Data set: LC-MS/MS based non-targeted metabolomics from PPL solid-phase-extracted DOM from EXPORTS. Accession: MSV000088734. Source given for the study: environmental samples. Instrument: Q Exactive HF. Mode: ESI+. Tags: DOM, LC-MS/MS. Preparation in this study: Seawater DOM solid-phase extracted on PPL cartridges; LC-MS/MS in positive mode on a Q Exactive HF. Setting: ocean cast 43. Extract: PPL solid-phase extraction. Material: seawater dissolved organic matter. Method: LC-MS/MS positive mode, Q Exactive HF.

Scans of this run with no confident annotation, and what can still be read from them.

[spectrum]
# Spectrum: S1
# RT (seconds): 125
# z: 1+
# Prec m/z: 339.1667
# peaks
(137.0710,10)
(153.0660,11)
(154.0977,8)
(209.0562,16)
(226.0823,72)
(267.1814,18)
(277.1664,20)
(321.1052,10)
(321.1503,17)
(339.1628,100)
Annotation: Low-mass fragments fit 154.0977 C7H12N3O+, 153.0660 C7H9N2O2+, 137.0710 C7H9N2O+. Formula: undetermined. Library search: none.

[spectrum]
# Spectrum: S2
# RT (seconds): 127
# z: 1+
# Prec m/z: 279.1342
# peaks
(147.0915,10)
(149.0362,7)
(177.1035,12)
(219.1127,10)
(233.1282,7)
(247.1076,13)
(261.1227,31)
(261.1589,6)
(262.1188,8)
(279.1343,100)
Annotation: Tentative composition C14H19N2O4+. A better scan would help confirm this.
Peak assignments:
- 147.0915 C9H11N2+ (C5H8O4 lost)
- 177.1035 C10H13N2O+ (C4H6O3 lost)
- 219.1127 C12H15N2O2+ (C2H4O2 lost)
- 279.1343 C14H19N2O4+ (precursor)

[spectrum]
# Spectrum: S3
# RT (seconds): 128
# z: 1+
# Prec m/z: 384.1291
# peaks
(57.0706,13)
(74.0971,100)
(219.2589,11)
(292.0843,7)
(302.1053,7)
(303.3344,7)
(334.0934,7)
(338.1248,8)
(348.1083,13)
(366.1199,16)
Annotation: Tentative composition C17H22NO9+. A better scan would help confirm this.
Peak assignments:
- 57.0706 C4H9+
- 74.0971 C4H12N+
- 334.0934 C16H16NO7+ (CH6O2 lost)
- 338.1248 C16H20NO7+ (CH2O2 lost)
- 348.1083 C17H18NO7+ (2 H2O lost)
- 366.1199 C17H20NO8+ (H2O lost)

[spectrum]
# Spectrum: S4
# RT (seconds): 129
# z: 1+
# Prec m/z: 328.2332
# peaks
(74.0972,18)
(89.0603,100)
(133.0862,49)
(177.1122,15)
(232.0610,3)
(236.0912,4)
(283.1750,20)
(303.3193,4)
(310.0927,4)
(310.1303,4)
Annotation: Likely formula C14H30O7 ([M+NH4]+, ion C14H34NO7+). Class: Organooxygen compounds.
Peak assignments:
- 89.0603 C4H9O2+
- 133.0862 C6H13O3+ (C8H21NO4 lost)
- 177.1122 C8H17O4+ (C6H17NO3 lost)
Candidates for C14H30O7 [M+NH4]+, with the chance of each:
- CCOCCOCCOCCOCCOCCOCCO 0.48
- CCC(O)COCCOCCOCCOCCOCCO 0.03
- not listed 0.49

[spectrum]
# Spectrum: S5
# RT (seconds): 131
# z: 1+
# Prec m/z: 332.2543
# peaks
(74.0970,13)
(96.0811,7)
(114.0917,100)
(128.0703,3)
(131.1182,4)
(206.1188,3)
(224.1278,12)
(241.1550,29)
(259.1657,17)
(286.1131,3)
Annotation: Tentative composition C16H34N3O4+.
Peak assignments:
- 74.0970 C4H12N+
- 96.0811 C6H10N+
- 114.0917 C6H12NO+
- 259.1657 C12H23N2O4+ (C4H11N lost)

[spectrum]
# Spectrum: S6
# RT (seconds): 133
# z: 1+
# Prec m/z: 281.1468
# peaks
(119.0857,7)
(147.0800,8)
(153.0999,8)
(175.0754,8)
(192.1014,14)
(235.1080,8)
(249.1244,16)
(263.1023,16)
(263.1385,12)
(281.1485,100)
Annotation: Likely formula C12H22N2O4 ([M+Na]+, ion C12H22N2NaO4+). A better scan would help confirm this.
Peak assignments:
- 119.0857 C9H11+ (C3H11N2NaO4 lost)
- 153.0999 C6H14N2NaO+ (C6H8O3 lost)
- 175.0754 C11H11O2+ (CH11N2NaO2 lost)
- 263.1385 C12H20N2NaO3+ (H2O lost)
- 281.1485 C12H22N2NaO4+ (precursor)

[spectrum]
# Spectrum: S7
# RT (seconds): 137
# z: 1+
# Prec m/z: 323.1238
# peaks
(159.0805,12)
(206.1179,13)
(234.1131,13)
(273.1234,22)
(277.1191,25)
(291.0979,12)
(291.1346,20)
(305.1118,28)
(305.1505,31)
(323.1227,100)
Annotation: Mass differences fit CH4O to 291.0979, CH2O2 to 277.1191. Formula: undetermined. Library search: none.

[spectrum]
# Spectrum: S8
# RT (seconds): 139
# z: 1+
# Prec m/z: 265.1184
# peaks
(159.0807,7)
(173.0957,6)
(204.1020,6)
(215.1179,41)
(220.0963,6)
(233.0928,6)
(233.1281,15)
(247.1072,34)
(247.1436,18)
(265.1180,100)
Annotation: Ion formula C13H17N2O4+; adduct and structure open.

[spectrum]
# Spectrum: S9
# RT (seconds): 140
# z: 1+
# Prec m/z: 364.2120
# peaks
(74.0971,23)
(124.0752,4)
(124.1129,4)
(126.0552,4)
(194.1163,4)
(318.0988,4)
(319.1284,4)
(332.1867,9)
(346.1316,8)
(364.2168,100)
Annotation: Mass differences fit CH4O to 332.1867. Low-mass fragments fit 126.0552 C6H8NO2+, 124.1129 C8H14N+, 74.0971 C4H12N+. Formula: undetermined. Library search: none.

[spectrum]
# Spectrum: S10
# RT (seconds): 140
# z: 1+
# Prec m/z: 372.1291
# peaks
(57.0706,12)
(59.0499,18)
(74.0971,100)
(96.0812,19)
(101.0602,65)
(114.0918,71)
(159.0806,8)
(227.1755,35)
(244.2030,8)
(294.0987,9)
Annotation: Tentative composition C16H22NO9+. A better scan would help confirm this.
Peak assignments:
- 57.0706 C4H9+
- 59.0499 C3H7O+
- 74.0971 C4H12N+
- 96.0812 C6H10N+
- 101.0602 C5H9O2+
- 114.0918 C6H12NO+
- 159.0806 C11H11O+
- 294.0987 C14H16NO6+ (C2H6O3 lost)
Candidates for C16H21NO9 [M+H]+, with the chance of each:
- O=C(O)c1cc(NCCC2OC(CO)C(O)C(O)C2O)cc(C(=O)O)c1 0.12
- not listed 0.88

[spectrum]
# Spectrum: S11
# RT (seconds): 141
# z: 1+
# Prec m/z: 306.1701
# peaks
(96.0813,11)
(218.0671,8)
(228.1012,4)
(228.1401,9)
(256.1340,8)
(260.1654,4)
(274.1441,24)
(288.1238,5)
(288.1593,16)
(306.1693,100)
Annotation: Likely formula C17H23NO4 ([M+H]+, ion C17H24NO4+).
Peak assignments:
- 96.0813 C6H10N+
- 228.1401 C15H18NO+ (C2H6O3 lost)
- 256.1340 C16H18NO2+ (CH6O2 lost)
- 260.1654 C16H22NO2+ (CH2O2 lost)
- 274.1441 C16H20NO3+ (CH4O lost)
- 306.1693 C17H24NO4+ (precursor)

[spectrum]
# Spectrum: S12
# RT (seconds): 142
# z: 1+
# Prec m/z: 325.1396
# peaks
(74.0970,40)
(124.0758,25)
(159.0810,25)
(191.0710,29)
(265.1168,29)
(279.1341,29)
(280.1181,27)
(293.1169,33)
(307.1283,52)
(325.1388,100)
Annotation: Tentative composition C15H21N2O6+.
Peak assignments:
- 74.0970 C4H12N+
- 124.0758 C7H10NO+
- 159.0810 C11H11O+ (C4H10N2O5 lost)
- 191.0710 C11H11O3+ (C4H10N2O3 lost)
- 279.1341 C14H19N2O4+ (CH2O2 lost)
- 280.1181 C14H18NO5+ (CH3NO lost)
- 325.1388 C15H21N2O6+ (precursor)

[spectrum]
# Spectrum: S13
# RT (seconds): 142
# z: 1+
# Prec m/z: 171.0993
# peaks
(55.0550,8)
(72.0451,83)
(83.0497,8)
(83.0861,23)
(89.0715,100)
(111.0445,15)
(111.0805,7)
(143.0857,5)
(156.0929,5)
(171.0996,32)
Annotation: Low-mass fragments fit 111.0445 C6H7O2+. Formula: undetermined. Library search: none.

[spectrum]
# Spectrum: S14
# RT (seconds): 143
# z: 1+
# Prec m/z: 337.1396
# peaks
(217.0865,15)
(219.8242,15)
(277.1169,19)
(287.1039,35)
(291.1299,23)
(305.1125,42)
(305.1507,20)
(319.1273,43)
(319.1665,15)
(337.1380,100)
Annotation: Formula: undetermined. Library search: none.

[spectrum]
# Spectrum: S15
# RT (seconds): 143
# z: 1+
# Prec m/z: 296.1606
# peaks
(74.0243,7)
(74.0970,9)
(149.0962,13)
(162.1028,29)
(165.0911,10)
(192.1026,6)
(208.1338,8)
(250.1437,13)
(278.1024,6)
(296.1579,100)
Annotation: Low-mass fragments fit 162.1028 C9H12N3+, 149.0962 C10H13O+, 74.0970 C4H12N+, 74.0243 C2H4NO2+. Formula: undetermined. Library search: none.
